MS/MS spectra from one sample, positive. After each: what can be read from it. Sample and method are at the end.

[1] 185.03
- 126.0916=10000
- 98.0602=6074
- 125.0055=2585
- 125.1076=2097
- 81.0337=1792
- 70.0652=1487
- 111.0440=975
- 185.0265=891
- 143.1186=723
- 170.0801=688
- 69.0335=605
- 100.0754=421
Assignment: Small ions: 111.0440 C6H7O2+. It comes off at 6.3 min.

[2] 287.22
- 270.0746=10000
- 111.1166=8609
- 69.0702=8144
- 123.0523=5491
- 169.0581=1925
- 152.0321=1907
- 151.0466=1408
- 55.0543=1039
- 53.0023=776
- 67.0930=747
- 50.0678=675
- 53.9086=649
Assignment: Small ions: 111.1166 C8H15+, 69.0702 C5H9+, 55.0543 C4H7+. It comes off at 6.3 min.

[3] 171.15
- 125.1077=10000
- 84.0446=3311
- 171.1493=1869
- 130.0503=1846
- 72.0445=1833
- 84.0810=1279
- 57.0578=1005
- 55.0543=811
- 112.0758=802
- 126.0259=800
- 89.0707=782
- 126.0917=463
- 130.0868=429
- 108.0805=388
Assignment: Small ions: 125.1077 C7H13N2+, 112.0758 C6H10NO+, 89.0707 C3H9N2O+, 84.0810 C5H10N+, 84.0446 C4H6NO+, 72.0445 C3H6NO+, 55.0543 C4H7+. Commonly read as 84.0446 (glutamate or glutamine fragment), though other structures fit. It comes off at 6.3 min.

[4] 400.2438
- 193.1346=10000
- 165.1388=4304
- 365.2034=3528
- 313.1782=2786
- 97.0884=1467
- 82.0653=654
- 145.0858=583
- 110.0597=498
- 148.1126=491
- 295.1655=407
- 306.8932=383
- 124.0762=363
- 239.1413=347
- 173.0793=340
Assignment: Small ions: 165.1388 C10H17N2+, 145.0858 C7H13O3+, 82.0653 C5H8N+. It comes off at 6.3 min.

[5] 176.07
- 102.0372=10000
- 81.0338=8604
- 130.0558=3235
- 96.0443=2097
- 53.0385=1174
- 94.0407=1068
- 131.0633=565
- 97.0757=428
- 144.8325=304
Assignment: Small ions: 96.0443 C5H6NO+, 81.0338 C5H5O+, 53.0385 C4H5+. It comes off at 6.3 min.

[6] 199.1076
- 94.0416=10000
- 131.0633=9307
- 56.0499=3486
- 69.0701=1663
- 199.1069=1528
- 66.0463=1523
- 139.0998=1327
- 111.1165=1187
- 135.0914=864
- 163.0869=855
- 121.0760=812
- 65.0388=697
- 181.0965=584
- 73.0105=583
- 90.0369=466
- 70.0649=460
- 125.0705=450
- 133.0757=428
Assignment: Small ions: 135.0914 C8H11N2+, 121.0760 C7H9N2+, 111.1165 C8H15+, 69.0701 C5H9+, 65.0388 C5H5+, 56.0499 C3H6N+. It comes off at 6.3 min.

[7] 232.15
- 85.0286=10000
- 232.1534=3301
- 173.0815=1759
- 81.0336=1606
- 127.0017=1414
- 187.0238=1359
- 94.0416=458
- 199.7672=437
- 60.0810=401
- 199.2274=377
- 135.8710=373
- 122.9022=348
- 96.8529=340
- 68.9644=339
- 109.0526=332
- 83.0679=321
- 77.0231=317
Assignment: Not annotated. It comes off at 6.3 min.

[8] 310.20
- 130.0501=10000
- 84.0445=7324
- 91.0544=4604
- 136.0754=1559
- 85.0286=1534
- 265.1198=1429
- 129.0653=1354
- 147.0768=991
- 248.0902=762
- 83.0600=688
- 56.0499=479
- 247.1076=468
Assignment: Small ions: 136.0754 C8H10NO+, 130.0501 C5H8NO3+, 91.0544 C7H7+, 85.0286 C4H5O2+, 84.0445 C4H6NO+, 83.0600 C4H7N2+. Commonly read as 136.0754 (tyrosine immonium), 91.0544 (benzyl or tropylium), 84.0445 (glutamate or glutamine fragment), though other structures fit. It comes off at 6.3 min.

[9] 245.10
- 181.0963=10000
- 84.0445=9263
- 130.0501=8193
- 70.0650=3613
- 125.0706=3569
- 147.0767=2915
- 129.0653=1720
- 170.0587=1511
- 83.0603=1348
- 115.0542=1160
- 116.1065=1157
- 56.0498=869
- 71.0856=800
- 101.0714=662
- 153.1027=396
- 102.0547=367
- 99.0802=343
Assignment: Small ions: 125.0706 C6H9N2O+, 115.0542 C9H7+, 101.0714 C4H9N2O+, 84.0445 C4H6NO+, 83.0603 C4H7N2+, 71.0856 C5H11+, 70.0650 C4H8N+, 56.0498 C3H6N+. Commonly read as 84.0445 (glutamate or glutamine fragment), 70.0650 (proline immonium), though other structures fit. It comes off at 6.4 min.

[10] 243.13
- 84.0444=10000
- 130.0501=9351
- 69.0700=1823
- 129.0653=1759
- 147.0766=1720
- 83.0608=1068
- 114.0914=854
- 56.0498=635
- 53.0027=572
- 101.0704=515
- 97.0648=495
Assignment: Small ions: 147.0766 C5H11N2O3+, 114.0914 C6H12NO+, 69.0700 C5H9+, 56.0498 C3H6N+. It comes off at 6.4 min.

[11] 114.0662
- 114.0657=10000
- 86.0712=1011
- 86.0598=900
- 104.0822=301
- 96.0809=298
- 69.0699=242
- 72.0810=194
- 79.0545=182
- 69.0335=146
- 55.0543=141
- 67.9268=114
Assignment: Small ions: 86.0712 C3H8N3+, 86.0598 C4H8NO+, 69.0699 C5H9+, 69.0335 C4H5O+, 55.0543 C4H7+. It comes off at 6.4 min.

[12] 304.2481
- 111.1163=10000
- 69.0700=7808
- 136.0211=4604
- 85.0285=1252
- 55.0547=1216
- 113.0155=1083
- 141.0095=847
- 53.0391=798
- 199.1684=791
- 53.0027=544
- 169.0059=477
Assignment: Small ions: 85.0285 C4H5O2+, 69.0700 C5H9+, 55.0547 C4H7+, 53.0391 C4H5+. It comes off at 6.4 min.

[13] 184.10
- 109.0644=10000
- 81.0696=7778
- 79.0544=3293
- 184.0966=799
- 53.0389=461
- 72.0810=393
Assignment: Not annotated. It comes off at 6.4 min.

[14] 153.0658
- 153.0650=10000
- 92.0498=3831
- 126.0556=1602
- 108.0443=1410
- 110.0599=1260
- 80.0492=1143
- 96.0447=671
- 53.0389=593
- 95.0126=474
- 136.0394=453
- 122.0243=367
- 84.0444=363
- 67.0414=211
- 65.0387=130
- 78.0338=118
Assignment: Small ions: 110.0599 C6H8NO+, 108.0443 C6H6NO+, 96.0447 C5H6NO+, 95.0126 C5H3O2+, 92.0498 C6H6N+, 84.0444 C4H6NO+, 80.0492 C5H6N+, 53.0389 C4H5+. It comes off at 6.4 min.

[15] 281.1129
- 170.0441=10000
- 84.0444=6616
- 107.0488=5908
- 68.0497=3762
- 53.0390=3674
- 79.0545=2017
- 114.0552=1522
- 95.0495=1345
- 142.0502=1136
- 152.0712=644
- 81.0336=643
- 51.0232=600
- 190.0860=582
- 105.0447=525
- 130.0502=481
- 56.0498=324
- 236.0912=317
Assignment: Small ions: 142.0502 C6H8NO3+, 114.0552 C5H8NO2+, 107.0488 C7H7O+, 105.0447 C6H5N2+, 95.0495 C6H7O+, 84.0444 C4H6NO+, 81.0336 C5H5O+, 79.0545 C6H7+, 68.0497 C4H6N+, 53.0390 C4H5+, 51.0232 C4H3+. Commonly read as 84.0444 (glutamate or glutamine fragment), though other structures fit. It comes off at 6.4 min.

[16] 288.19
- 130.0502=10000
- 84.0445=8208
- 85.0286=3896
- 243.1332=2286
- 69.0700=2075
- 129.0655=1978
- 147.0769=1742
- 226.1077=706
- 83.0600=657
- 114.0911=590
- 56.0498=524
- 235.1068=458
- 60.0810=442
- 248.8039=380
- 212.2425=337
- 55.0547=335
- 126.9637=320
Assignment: Small ions: 129.0655 C5H9N2O2+, 114.0911 C6H12NO+, 85.0286 C4H5O2+, 84.0445 C4H6NO+, 83.0600 C4H7N2+, 69.0700 C5H9+, 56.0498 C3H6N+. Commonly read as 85.0286 (the acylcarnitine marker), 84.0445 (glutamate or glutamine fragment), though other structures fit. It comes off at 6.4 min.

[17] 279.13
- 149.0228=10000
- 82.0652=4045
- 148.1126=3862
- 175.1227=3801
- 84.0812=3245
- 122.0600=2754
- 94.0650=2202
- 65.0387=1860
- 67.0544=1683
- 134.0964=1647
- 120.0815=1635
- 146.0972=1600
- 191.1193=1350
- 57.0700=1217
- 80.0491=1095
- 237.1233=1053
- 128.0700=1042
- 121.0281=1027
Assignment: Small ions: 134.0964 C9H12N+, 122.0600 C7H8NO+, 94.0650 C6H8N+, 84.0812 C5H10N+, 82.0652 C5H8N+, 80.0491 C5H6N+, 67.0544 C5H7+, 65.0387 C5H5+, 57.0700 C4H9+. Commonly read as 84.0812 (lysine or pipecolate immonium), though other structures fit. It comes off at 6.4 min.

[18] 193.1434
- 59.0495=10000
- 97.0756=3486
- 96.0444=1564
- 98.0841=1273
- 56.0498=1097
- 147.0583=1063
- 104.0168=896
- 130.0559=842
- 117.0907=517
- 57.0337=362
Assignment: Small ions: 117.0907 C6H13O2+, 97.0756 C5H9N2+, 59.0495 C3H7O+, 56.0498 C3H6N+. It comes off at 6.4 min.

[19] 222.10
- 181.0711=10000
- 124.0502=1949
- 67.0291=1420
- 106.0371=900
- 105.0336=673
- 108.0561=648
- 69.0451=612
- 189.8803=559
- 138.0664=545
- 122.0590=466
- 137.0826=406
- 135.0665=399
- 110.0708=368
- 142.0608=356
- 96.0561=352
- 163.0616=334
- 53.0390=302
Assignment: Small ions: 138.0664 C6H8N3O+, 124.0502 C5H6N3O+, 108.0561 C5H6N3+, 69.0451 C3H5N2+, 67.0291 C3H3N2+. It comes off at 6.4 min.

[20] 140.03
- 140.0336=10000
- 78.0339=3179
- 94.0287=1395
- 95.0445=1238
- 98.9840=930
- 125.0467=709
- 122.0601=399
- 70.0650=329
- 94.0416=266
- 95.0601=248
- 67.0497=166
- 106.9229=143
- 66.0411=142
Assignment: Not annotated. It comes off at 6.4 min.

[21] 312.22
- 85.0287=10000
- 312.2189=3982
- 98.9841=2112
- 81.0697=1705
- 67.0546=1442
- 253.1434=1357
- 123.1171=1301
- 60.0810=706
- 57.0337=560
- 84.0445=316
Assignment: Small ions: 123.1171 C9H15+, 85.0287 C4H5O2+, 81.0697 C6H9+, 67.0546 C5H7+, 60.0810 C3H10N+, 57.0337 C3H5O+. Commonly read as 85.0287 (the acylcarnitine marker), though other structures fit. It comes off at 6.5 min.

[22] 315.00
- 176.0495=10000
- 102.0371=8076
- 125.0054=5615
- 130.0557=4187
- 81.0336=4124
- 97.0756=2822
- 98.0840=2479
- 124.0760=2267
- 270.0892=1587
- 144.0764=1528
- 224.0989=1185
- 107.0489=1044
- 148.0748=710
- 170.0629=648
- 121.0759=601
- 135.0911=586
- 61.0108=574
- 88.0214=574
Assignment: Small ions: 107.0489 C7H7O+, 97.0756 C5H9N2+, 81.0336 C5H5O+. It comes off at 6.5 min.

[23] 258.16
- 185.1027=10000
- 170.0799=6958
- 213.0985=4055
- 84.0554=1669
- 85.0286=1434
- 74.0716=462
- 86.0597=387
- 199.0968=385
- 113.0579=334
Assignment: Small ions: 84.0554 C3H6N3+. It comes off at 6.5 min.

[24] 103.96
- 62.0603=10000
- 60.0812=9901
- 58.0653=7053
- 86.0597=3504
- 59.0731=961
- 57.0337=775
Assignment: Unknown. It comes off at 6.5 min.

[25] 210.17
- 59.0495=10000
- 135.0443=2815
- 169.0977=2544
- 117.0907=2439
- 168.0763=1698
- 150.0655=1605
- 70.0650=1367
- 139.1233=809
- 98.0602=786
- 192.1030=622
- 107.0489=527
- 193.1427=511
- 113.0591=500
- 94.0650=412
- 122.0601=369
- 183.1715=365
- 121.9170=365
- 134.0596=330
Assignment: Small ions: 139.1233 C8H15N2+. It comes off at 6.5 min.

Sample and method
Organism or sample type: Homo sapiens
Acquired on: Q Exactive
Study design: Spot urine samples from patients in a resistant hypertension study were profiled by LC-MS/MS to validate screening for antihypertensive drugs and to annotate endogenous molecular families. The samples are observational with no intervention group; a pooled sample is also included.
Sample metadata: material: urine; clinical group: resistant hypertension patients; extract: chloroform/methanol/water (1:3:1); method: pHILIC, Q Exactive, positive mode MS/MS; smoking: NonSmoker
Project: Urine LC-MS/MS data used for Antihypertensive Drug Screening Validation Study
